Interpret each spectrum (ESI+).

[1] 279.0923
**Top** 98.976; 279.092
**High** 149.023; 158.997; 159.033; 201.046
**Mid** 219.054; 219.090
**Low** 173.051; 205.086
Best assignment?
Ion formula C18H16OP+; adduct and structure open. Some main peaks are unassigned, so the spectrum may be mixed. Retention 522 s.

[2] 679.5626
**Top** 369.351 [C27H45+]
**High** 679.565 [C45H75O4+ (precursor)]
**Mid** 59.064; 293.214 [C18H29O3+]; 311.221 [C18H31O4+]; 620.643; 644.571; 661.662
**Low** 161.129; 511.239
Which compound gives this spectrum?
Tentative composition C45H75O4+. Class: Steroids and steroid derivatives. A better scan would help confirm this. Estimated probability 0.71. Retention 523 s.

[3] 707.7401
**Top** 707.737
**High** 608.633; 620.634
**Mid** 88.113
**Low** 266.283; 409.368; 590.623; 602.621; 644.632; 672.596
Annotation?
Formula candidates: C46H95N2O2+ 0.42. Small ions: 88.113 C5H14N+. Retention 525 s.

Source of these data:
Sample origin: Homo sapiens
Study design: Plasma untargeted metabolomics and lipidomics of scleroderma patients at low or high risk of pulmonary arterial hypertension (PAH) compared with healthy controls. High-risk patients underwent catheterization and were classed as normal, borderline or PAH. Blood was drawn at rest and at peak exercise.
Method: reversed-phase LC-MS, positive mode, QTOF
Material: plasma
Clinical group: scleroderma, high risk, borderline pulmonary pressures
Treatment: peak exercise
Data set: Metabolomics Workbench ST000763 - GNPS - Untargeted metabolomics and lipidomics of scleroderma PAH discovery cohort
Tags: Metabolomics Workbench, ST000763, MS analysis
